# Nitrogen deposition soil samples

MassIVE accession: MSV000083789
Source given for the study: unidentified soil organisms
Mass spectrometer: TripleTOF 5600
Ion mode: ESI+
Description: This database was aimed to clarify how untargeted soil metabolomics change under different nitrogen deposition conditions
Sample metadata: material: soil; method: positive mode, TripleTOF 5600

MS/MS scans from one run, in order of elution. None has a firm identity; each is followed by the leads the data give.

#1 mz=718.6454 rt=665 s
strong (>30%): 384.324 401.352 [C26H45N2O+] 665.594 [C44H77N2O2+] 701.618 [C44H81N2O4+]
medium (5-30%): 683.603 [C44H79N2O3+] 707.603
weak (<5%): 355.297 538.515 556.529 563.503 666.588 666.609 682.597 702.619
-> Ion C44H84N3O4+, likely [M+NH4]+ of C44H80N2O4; structure open. Estimated probability 0.72.
Chance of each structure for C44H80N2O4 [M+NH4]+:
- CCCCCCC(O)CCCCCCCCCCC(=O)NCc1cccc(CNC(=O)CCCCCCCCCCC(O)CCCCCC)c1 30%
- CCCCCCC(O)CCCCCCCCCCC(=O)NCc1ccc(CNC(=O)CCCCCCCCCCC(O)CCCCCC)cc1 8%
- none of these 62%

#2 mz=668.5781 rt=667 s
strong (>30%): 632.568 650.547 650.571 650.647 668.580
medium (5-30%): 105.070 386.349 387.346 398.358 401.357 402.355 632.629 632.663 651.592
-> Mass differences fit H2O to 650.571. Low-mass fragments fit 105.070 C8H9+. No confident formula. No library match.

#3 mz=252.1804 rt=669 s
strong (>30%): 73.030 [C3H5O2+] 89.060 [C4H9O2+]
medium (5-30%): 45.036 55.054 [C4H7+] 57.071 [C4H9+] 133.087 [C6H13O3+] 151.094
weak (<5%): 41.042 207.157
-> Tentatively 2-[2-(2-butoxyethoxy)ethoxy]ethyl formate, CCCCOCCOCCOCCOC=O (C11H22O5, [M+NH4]+). Class: Carboxylic acids and derivatives. Estimated probability 0.52.
Chance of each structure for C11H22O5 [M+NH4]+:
- 2-[2-(2-butoxyethoxy)ethoxy]ethyl formate, CCCCOCCOCCOCCOC=O 52%
- none of these 48%

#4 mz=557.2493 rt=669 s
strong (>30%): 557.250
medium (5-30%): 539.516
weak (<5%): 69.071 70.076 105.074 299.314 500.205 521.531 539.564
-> Tentative composition C32H38NaO7+. This ion alone may not settle the call.

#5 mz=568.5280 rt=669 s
strong (>30%): 278.281 550.518 [C35H68NO3+]
medium (5-30%): 252.266 264.270 [C18H34N+] 266.286 [C18H36N+] 296.302 324.332 520.494 532.508 [C35H66NO2+] 532.529 550.552 551.518 568.527 [precursor]
weak (<5%): 135.118
-> Tentatively the lipid Cer 35:1;O3 (C35H69NO4, [M+H]+). Estimated probability 0.51.

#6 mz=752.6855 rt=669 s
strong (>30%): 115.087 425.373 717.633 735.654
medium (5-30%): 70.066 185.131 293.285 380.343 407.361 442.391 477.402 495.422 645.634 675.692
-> Low-mass fragments fit 115.087 C5H11N2O+, 70.066 C4H8N+. Often a marker: 70.066 (proline immonium); isomers are possible. No confident formula. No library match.

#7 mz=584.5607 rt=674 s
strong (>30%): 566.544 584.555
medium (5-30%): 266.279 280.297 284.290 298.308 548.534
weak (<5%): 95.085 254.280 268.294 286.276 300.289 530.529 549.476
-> Composition C36H74NO4+; not identified further. This ion alone may not settle the call.

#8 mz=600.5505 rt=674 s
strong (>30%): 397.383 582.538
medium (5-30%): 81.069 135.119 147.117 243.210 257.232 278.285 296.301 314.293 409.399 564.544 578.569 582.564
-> Tentative composition C36H74NO5+. This scan alone may not settle the call.

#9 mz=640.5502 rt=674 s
strong (>30%): 291.228 309.242 [C19H33O3+] 605.513 [C38H69O5+]
medium (5-30%): 237.222 [C16H29O+] 283.264 [C18H35O2+] 385.332 [C23H45O4+] 423.347 [C26H47O4+] 454.422 [C28H56NO3+] 604.565 622.549 622.580 622.595 623.576 640.556 [precursor]
-> Ion C38H74NO6+, likely [M+NH4]+ of C38H70O6; structure open. This scan alone may not settle the call. Estimated probability 0.84.

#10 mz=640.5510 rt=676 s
strong (>30%): 291.229 [C19H31O2+] 309.245 605.511 [C38H69O5+]
medium (5-30%): 135.118 [C10H15+] 237.219 284.262 358.317 359.302 454.438 577.545 605.538 622.441 622.473 622.624
-> Tentative composition C38H74NO6+. This scan alone may not settle the call. Estimated probability 0.89.

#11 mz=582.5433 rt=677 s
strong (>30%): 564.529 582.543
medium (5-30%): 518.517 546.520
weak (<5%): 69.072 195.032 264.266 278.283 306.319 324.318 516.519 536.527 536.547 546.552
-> Tentative composition C36H72NO4+. This ion alone may not settle the call.

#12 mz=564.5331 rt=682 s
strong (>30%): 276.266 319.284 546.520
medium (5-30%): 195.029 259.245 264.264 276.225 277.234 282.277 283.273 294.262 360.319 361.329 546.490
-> Tentative composition C36H70NO3+.

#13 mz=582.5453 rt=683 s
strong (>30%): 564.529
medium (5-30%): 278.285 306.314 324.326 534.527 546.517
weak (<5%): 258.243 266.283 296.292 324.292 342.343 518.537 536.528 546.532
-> Tentative composition C36H72NO4+. This ion alone may not settle the call.

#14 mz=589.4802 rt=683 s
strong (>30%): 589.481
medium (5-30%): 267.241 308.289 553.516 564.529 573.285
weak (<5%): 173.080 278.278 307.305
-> Tentative composition C35H66NaO5+. This ion alone may not settle the call.

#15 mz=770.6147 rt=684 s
strong (>30%): 287.277 304.299 [C21H38N+] 572.527 [C34H70NO5+] 590.541 752.576 752.598 [C44H82NO8+]
medium (5-30%): 470.432 572.554 590.509 [C37H68NO4+] 666.613 681.676 724.609 [C43H82NO7+] 752.614 752.642
-> Ion C44H84NO9+, likely [M+H]+ of C44H83NO9; structure open. Estimated probability 0.79.

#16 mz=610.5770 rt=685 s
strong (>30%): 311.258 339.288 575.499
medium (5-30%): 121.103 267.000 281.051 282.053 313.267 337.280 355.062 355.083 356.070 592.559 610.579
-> Composition C38H76NO4+; not identified further.

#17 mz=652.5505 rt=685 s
strong (>30%): 437.367 [C27H49O4+] 634.572 652.543
medium (5-30%): 60.082 95.087 121.099 135.115 209.186 409.329 [C25H45O4+] 463.367 463.390
weak (<5%): 97.101 163.145 181.156
-> Tentative composition C39H74NO6+.

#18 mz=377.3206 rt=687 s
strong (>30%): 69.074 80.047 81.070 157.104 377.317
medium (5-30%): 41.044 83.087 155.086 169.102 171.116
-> Tentative composition C28H41+.

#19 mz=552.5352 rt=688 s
strong (>30%): 133.066 163.077 264.268 [C18H34N+] 278.286 [C19H36N+] 534.521 [C35H68NO2+]
medium (5-30%): 107.050 [C7H7O+] 145.066 147.081 [C10H11O+] 250.253 [C17H32N+] 266.285 [C18H36N+] 268.276 270.284 282.276 516.516 [C35H66NO+]
-> Ion C35H70NO3+, likely [M+H]+ of C35H69NO3; structure open. Estimated probability 0.97.

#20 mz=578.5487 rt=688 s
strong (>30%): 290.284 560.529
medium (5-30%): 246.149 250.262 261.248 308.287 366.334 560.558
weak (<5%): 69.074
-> Composition C37H72NO3+; not identified further. This scan alone may not settle the call.

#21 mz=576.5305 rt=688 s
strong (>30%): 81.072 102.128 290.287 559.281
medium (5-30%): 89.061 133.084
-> Tentative composition C37H70NO3+. This scan alone may not settle the call.

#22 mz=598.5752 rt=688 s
strong (>30%): 580.561 [C37H74NO3+] 598.572 [precursor]
medium (5-30%): 280.298 [C19H38N+] 298.310 [C19H40NO+] 563.508 581.558
weak (<5%): 97.102 111.121 282.286 300.293 316.330 562.528 580.421 580.602
-> Tentatively the lipid Cer 37:0;O3 (C37H75NO4, [M+H]+). Estimated probability 0.59.

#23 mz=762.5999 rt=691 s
strong (>30%): 184.076 [C12H10NO+] 385.329 [C23H45O4+] 667.602 703.617 704.652 762.597 [precursor]
medium (5-30%): 384.321 386.337 402.366 565.506 666.587 685.608 704.559 [C39H79NO7P+] 704.622
-> Tentatively the lipid PC 34:0 (C42H84NO8P, [M+H]+). Estimated probability 0.58.

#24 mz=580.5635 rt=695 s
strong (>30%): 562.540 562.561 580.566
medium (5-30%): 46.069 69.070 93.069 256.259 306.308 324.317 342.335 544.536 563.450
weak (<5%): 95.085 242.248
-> Likely the lipid Cer 37:1;O2 (C37H73NO3, [M+H]+).

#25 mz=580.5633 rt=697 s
strong (>30%): 306.314 [C21H40N+] 562.559 [C37H72NO2+]
medium (5-30%): 256.264 [C16H34NO+] 280.307 318.273 324.325 [C21H42NO+] 342.343 535.437 544.528 580.555 580.571 [precursor]
weak (<5%): 67.054 95.090 324.306
-> Tentatively the lipid Cer 37:1;O2 (C37H73NO3, [M+H]+). Estimated probability 0.53.

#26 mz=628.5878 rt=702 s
strong (>30%): 298.313 [C19H40NO+] 610.573 [C38H76NO4+] 610.591 628.589 [precursor]
medium (5-30%): 109.101 [C8H13+] 123.118 [C9H15+] 268.305 280.299 [C19H38N+] 282.279 [C18H36NO+] 330.306 356.066 592.543 592.574
weak (<5%): 316.328
-> Ion C38H78NO5+, likely [M+H]+ of C38H77NO5; structure open. Class: Sphingolipids. Estimated probability 0.72.

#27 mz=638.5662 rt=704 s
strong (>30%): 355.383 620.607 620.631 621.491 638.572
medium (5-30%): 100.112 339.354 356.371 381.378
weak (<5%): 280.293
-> Tentative composition C39H76NO5+. This scan alone may not settle the call.

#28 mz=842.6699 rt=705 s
strong (>30%): 662.606 [C42H80NO4+] 680.616 [C42H82NO5+]
medium (5-30%): 262.249 280.265 [C18H34NO+] 644.583 [C38H78NO6+] 662.639 663.621 716.596 842.682
weak (<5%): 158.155 395.182 626.588 644.620 681.608
-> Likely the lipid HexCer 42:2;O4 (C48H91NO10, [M+H]+). Estimated probability 0.76.

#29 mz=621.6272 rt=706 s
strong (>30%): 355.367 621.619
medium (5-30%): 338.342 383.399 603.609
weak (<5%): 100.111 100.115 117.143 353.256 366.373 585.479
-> Formula candidates: C40H81N2O2+ 0.08. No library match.
